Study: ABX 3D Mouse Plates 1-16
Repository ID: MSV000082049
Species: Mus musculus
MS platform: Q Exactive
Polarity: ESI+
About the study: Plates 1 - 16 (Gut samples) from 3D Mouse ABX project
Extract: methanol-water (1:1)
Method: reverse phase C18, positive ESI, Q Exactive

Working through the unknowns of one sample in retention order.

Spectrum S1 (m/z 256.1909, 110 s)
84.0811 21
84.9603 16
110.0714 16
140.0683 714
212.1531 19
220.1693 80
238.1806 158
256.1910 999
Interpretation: Best ion formula, uncertain: C14H26NO3+.

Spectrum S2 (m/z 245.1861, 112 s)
86.0966 999 C5H12N+ (C7H13NO3 lost)
87.0998 20
132.1022 22
210.0445 60
220.0281 26
236.0231 25
238.0387 133
Interpretation: Tentatively H-Leu-Ile-OH, CCC(C)C(NC(=O)C(N)CC(C)C)C(=O)O or a related isomer (C12H24N2O3, [M+H]+). A better scan would help confirm this. Confidence 0.54.

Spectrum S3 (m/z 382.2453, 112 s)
70.0655 78 C4H8N+
72.0812 65 C4H10N+
86.0966 252 C5H12N+
88.9264 46
110.0714 999 C5H8N3+
173.1300 72
178.1334 399 C10H16N3+
199.0774 59
223.1561 779 C11H19N4O+ (C7H13NO3 lost)
251.1511 350 C12H19N4O2+ (C6H13NO2 lost)
353.9891 60
382.2451 113 precursor
Interpretation: Tentatively CCC(C)C(NC(=O)C(NC(=O)C(N)Cc1cnc[nH]1)C(C)CC)C(=O)O or a related isomer (C18H31N5O4, [M+H]+). Confidence 0.52.
Structure candidates for C18H31N5O4 [M+H]+, most likely first: CC(C)CC(NC(=O)C(CC(C)C)NC(=O)C(N)Cc1cnc[nH]1)C(=O)O 16% | CCC(C)C(NC(=O)C(CC(C)C)NC(=O)C(N)Cc1cnc[nH]1)C(=O)O 8% | CCC(C)C(NC(=O)C(NC(=O)C(N)Cc1cnc[nH]1)C(C)CC)C(=O)O 8% | CCC(C)C(NC(=O)C(N)Cc1cnc[nH]1)C(=O)NC(CC(C)C)C(=O)O 6% | something else 62%

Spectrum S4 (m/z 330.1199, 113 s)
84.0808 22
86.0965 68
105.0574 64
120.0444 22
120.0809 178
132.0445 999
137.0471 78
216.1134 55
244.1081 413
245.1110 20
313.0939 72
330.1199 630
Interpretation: Fragments with one fitting formula: 120.0809 C8H10N+, 86.0965 C5H12N+. Formula: undetermined. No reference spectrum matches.

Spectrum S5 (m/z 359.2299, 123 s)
69.0704 22
70.0656 31
72.0812 125 C4H10N+
84.0447 27
84.0810 82 C5H10N+
86.0966 999 C5H12N+
87.0998 23
118.0865 20
129.1028 29
130.0858 25
131.1183 149 C6H15N2O+
147.1131 40 C6H15N2O2+
183.1134 125 C9H15N2O2+ (C7H16N2O3 lost)
208.0972 71
225.1245 106 C11H17N2O3+ (C5H14N2O2 lost)
228.1346 122 C10H18N3O3+ (C6H13NO2 lost)
229.1186 83 C10H17N2O4+ (C6H14N2O lost)
242.1506 185 C11H20N3O3+ (C5H11NO2 lost)
Interpretation: Tentatively Ile-Gln-Val, CCC(C)C(N)C(=O)NC(CCC(N)=O)C(=O)NC(C(=O)O)C(C)C or a related isomer (C16H30N4O5, [M+H]+). Likely class: Carboxylic acids and derivatives. Confidence 0.52.
Structure candidates for C16H30N4O5 [M+H]+, most likely first: Ile-Gln-Val, CCC(C)C(N)C(=O)NC(CCC(N)=O)C(=O)NC(C(=O)O)C(C)C 38% | Leu-Gln-Val, CC(C)CC(N)C(=O)NC(CCC(N)=O)C(=O)NC(C(=O)O)C(C)C 11% | something else 51%

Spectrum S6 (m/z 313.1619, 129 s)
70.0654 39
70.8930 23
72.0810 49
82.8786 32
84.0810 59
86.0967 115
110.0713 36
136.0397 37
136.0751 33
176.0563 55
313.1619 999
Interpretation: Fragments with one fitting formula: 110.0713 C5H8N3+, 86.0967 C5H12N+, 84.0810 C5H10N+, 72.0810 C4H10N+, 70.0654 C4H8N+. Formula: undetermined. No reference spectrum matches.

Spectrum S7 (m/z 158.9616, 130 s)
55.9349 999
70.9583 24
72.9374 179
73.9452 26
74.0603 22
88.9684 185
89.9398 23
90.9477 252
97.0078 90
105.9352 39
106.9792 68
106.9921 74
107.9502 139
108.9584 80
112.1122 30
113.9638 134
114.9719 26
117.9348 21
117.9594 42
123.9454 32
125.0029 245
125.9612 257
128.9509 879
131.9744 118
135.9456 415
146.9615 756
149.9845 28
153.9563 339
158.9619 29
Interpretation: Reads as inorganic or metal-containing ion. Confidence 0.80.

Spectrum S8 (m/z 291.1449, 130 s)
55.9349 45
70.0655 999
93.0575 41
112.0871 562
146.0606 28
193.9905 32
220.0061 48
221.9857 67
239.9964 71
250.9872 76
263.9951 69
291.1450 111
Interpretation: Fragments with one fitting formula: 112.0871 C5H10N3+, 70.0655 C4H8N+. Formula candidates: C14H19N4O3+ (45% of fragment height). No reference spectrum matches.

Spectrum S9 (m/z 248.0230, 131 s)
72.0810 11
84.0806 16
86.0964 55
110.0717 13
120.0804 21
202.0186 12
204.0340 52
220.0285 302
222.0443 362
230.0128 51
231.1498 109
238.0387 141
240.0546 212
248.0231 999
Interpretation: Likely calcium adduct ion: CaC10H10NO4+. Confidence 0.82.

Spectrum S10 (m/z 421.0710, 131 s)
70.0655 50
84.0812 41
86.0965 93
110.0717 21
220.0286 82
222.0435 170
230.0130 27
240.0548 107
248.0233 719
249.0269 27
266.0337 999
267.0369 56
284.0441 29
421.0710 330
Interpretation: Fragments with one fitting formula: 86.0965 C5H12N+, 70.0655 C4H8N+. Formula candidates: C18H17N2O8S+ (91% of fragment height). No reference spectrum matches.

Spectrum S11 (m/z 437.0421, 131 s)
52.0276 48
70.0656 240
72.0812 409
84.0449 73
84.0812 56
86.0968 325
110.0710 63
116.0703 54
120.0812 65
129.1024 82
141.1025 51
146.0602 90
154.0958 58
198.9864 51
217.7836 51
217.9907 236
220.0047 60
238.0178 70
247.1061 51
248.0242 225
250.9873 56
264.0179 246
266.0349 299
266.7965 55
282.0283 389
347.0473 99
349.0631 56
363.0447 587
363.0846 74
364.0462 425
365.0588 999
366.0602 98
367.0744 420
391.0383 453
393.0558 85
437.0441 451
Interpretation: Precursor loses CH2O2 to 391.0383. Fragments with one fitting formula: 141.1025 C7H13N2O+, 129.1024 C6H13N2O+, 120.0812 C8H10N+, 116.0703 C5H10NO2+, 110.0710 C5H8N3+, 86.0968 C5H12N+, 84.0812 C5H10N+, 84.0449 C4H6NO+, 72.0812 C4H10N+, 70.0656 C4H8N+. Formula: undetermined. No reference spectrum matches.

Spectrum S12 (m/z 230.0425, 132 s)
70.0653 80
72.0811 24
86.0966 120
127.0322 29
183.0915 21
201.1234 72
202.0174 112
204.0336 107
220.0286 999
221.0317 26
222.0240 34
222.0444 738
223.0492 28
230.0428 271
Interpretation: Best ion formula, uncertain: C10H9NNaO4+. This ion alone may not settle the call. Some main peaks are unassigned, so the spectrum may be mixed.

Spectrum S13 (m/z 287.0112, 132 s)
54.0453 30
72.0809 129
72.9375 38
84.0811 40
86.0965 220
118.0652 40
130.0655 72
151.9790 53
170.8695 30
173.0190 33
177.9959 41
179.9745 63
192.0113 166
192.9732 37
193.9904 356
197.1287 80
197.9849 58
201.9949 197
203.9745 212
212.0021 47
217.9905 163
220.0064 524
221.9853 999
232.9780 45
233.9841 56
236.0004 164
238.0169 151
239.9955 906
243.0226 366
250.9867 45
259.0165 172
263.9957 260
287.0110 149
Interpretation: Likely iron adduct ion: FeC12H11N2O3+. Confidence 0.81.

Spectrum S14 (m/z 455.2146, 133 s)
60.0448 159 C2H6NO+
70.0656 300 C4H8N+
72.0811 326 C4H10N+
74.8971 28
82.9241 29
84.0445 40 C4H6NO+
84.0811 64 C5H10N+
86.0966 133 C5H12N+
87.0556 40 C3H7N2O+
102.0553 44 C4H8NO2+
110.0712 46 C5H8N3+
126.0551 59 C6H8NO2+
127.0869 60 C6H11N2O+
129.1022 121 C6H13N2O+
130.0859 45 C6H12NO2+
136.0759 128 C8H10NO+
147.1130 62 C6H15N2O2+
154.0497 31 C7H8NO3+
171.0769 125 C7H11N2O3+
189.0876 295 C7H13N2O4+
217.0825 237 C8H13N2O5+
422.7975 38
455.2165 999 precursor
Interpretation: Best ion formula, uncertain: C20H31N4O8+. This ion alone may not settle the call. Confidence 0.75.

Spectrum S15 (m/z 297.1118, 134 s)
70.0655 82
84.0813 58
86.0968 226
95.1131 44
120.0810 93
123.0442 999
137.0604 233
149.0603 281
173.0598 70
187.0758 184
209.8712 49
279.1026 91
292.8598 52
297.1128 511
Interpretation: Fragments with one fitting formula: 137.0604 C8H9O2+, 123.0442 C7H7O2+, 120.0810 C8H10N+, 86.0968 C5H12N+, 84.0813 C5H10N+, 70.0655 C4H8N+. Formula: undetermined. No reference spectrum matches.

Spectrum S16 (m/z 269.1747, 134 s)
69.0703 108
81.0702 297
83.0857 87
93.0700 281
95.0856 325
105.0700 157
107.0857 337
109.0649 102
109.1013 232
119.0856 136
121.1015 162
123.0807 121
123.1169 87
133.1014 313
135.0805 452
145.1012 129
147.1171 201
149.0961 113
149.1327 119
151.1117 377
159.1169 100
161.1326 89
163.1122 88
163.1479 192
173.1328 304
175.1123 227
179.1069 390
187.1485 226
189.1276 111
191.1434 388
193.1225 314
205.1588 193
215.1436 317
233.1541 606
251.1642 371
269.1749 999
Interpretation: Precursor loses H2O to 251.1642, 2 H2O to 233.1541, 3 H2O to 215.1436, CH2O2 + H2O to 205.1588. Fragments with one fitting formula: 163.1479 C12H19+, 163.1122 C11H15O+, 161.1326 C12H17+, 149.1327 C11H17+, 147.1171 C11H15+, 135.0805 C9H11O+, 133.1014 C10H13+, 123.1169 C9H15+, 123.0807 C8H11O+, 121.1015 C9H13+, 119.0856 C9H11+, 109.1013 C8H13+, 109.0649 C7H9O+, 107.0857 C8H11+, 105.0700 C8H9+, 95.0856 C7H11+, 93.0700 C7H9+, 83.0857 C6H11+, 81.0702 C6H9+, 69.0703 C5H9+. Formula: undetermined. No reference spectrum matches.
